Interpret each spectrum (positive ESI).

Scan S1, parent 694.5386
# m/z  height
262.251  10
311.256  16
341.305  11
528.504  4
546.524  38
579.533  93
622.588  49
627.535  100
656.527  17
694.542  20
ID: Ion formula probably C37H77NO8P+. Elutes at 417 s.

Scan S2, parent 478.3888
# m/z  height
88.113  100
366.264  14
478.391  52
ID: Ion formula probably C29H52NO4+. Likely class: Steroids and steroid derivatives. (p = 0.83). Elutes at 572 s.
Fragment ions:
  88.113 C5H14N+
  366.264 C21H36NO4+
  478.391 precursor

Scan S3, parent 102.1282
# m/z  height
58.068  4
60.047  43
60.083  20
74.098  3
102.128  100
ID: Ion formula probably C6H16N+. Elutes at 516 s.

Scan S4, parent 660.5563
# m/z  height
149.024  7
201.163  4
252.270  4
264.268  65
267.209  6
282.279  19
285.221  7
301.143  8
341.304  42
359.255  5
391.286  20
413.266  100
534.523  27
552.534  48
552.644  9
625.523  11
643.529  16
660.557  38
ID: Composition C41H74NO5+; not identified further. Likely class: Glycerolipids. (p = 0.94). Elutes at 466 s.
Fragment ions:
  201.163 C15H21+
  264.268 C18H34N+
  267.209 C20H27+
  282.279 C18H36NO+
  285.221 C20H29O+
  301.143 C18H21O4+
  341.304 C21H41O3+
  391.286 C24H39O4+
  534.523 C35H68NO2+
  552.534 C35H70NO3+
  643.529 C41H71O5+
  660.557 precursor

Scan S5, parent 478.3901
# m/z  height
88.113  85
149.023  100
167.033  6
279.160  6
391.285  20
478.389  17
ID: Ion formula probably C29H52NO4+. (p = 0.83). Elutes at 537 s.
Fragment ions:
  149.023 C8H5O3+
  167.033 C8H7O4+
  279.160 C16H23O4+
  391.285 C24H39O4+
  478.389 precursor

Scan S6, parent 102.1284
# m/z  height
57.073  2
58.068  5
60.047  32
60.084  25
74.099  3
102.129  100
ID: Ion formula probably C6H16N+. Elutes at 536 s.

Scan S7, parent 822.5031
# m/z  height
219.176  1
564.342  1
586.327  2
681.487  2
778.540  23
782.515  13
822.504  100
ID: Ion formula probably C48H69N3NaO7+. This ion alone may not settle the call. Elutes at 318 s.

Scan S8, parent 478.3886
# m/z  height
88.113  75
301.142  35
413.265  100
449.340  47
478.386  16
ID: Ion formula probably C29H52NO4+. A better scan would help confirm this. Some main peaks are unassigned, so the spectrum may be mixed. Elutes at 315 s.

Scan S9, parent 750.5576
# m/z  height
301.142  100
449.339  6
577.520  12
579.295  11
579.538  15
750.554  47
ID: Ranked ion formulas (unconfirmed): C40H82NO7P2+ (87% of fragment height). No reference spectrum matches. Elutes at 577 s.

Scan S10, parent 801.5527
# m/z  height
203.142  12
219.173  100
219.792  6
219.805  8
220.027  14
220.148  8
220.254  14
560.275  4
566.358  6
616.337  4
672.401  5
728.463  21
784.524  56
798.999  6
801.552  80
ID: Tentatively Irganox 3114, CC(C)(C)c1cc(Cn2c(=O)n(Cc3cc(C(C)(C)C)c(O)c(C(C)(C)C)c3)c(=O)n(Cc3cc(C(C)(C)C)c(O)c(C(C)(C)C)c3)c2=O)cc(C(C)(C)C)c1O (C48H69N3O6, [M+NH4]+). Likely class: Benzene and substituted derivatives. (p = 0.66). Elutes at 336 s.
Fragment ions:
  203.142 C14H19O+
  219.173 C15H23O+
  560.275 C32H38N3O6+
  566.358 C33H48N3O5+
  616.337 C36H46N3O6+
  672.401 C40H54N3O6+
  728.463 C44H62N3O6+
  784.524 C48H70N3O6+
  801.552 precursor
Chance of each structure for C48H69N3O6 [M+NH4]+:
  Irganox 3114, CC(C)(C)c1cc(Cn2c(=O)n(Cc3cc(C(C)(C)C)c(O)c(C(C)(C)C)c3)c(=O)n(Cc3cc(C(C)(C)C)c(O)c(C(C)(C)C)c3)c2=O)cc(C(C)(C)C)c1O: 0.66
  something else: 0.34

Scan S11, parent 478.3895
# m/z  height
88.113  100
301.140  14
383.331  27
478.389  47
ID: Ion formula probably C29H52NO4+. Likely class: Steroids and steroid derivatives. (p = 0.85). Elutes at 548 s.
Fragment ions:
  88.113 C5H14N+
  383.331 C27H43O+
  478.389 precursor

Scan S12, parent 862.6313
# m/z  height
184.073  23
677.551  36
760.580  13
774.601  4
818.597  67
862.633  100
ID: Ion formula probably C50H89NO8P+. A better scan would help confirm this. (p = 0.70). Elutes at 416 s.
Fragment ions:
  184.073 C5H15NO4P+
  862.633 precursor

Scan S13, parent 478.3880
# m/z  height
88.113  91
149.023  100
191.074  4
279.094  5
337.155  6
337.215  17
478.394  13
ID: Ion formula probably C29H52NO4+. A better scan would help confirm this. (p = 0.74). Elutes at 468 s.
Fragment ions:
  88.113 C5H14N+
  149.023 C8H5O3+
  478.394 precursor

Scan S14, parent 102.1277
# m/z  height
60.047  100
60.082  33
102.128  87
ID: Ion formula probably C6H16N+. Some main peaks are unassigned, so the spectrum may be mixed. Elutes at 314 s.

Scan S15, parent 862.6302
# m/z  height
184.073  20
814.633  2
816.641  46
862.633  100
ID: Ion formula probably C50H89NO8P+. Elutes at 438 s.

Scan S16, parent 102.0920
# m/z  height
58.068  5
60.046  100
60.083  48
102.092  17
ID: Ion formula probably C5H12NO+. Elutes at 462 s.

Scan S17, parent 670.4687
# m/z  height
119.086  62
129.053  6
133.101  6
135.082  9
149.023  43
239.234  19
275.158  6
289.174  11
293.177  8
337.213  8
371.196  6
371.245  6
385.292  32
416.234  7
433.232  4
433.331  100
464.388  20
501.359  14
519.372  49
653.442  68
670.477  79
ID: Mass differences fit NH3 to 653.442. Fragments with one fitting formula: 133.101 C10H13+, 119.086 C9H11+. No confident formula. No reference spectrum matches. Elutes at 304 s.

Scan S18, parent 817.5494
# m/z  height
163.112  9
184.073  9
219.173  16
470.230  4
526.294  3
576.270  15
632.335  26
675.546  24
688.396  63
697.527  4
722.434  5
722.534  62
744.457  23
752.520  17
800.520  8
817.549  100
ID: Ion formula probably C48H73N4O7+. A better scan would help confirm this. (p = 0.70). Elutes at 305 s.
Fragment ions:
  163.112 C11H15O+
  576.270 C32H38N3O7+
  632.335 C36H46N3O7+
  688.396 C40H54N3O7+
  722.534 C45H72NO6+
  744.457 C44H62N3O7+
  752.520 C44H70N3O7+
  800.520 C48H70N3O7+
  817.549 precursor

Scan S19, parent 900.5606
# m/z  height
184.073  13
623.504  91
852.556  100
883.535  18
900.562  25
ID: Ion formula probably C47H83NO13P+. (p = 0.55). Elutes at 311 s.
Fragment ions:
  184.073 C5H15NO4P+
  883.535 C47H80O13P+
  900.562 precursor

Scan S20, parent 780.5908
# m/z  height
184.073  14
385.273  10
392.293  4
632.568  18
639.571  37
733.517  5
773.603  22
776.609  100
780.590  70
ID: Composition C45H83NO7P+; not identified further. Elutes at 443 s.

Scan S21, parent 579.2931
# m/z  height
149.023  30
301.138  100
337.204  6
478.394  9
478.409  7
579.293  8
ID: Composition C32H44NaO8+; not identified further. A better scan would help confirm this. Elutes at 468 s.

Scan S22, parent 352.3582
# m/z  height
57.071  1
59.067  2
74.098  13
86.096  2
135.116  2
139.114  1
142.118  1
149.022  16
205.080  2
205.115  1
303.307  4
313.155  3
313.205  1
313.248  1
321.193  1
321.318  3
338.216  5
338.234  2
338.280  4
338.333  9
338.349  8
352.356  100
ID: Fragments with one fitting formula: 86.096 C5H12N+, 57.071 C4H9+. No confident formula. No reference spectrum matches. Elutes at 322 s.

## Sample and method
Organism: Mus musculus
Sample: time: 1 year old; material: retinal tissue; genotype: Abca1/Abcg1 double knockout, cone specific
Title: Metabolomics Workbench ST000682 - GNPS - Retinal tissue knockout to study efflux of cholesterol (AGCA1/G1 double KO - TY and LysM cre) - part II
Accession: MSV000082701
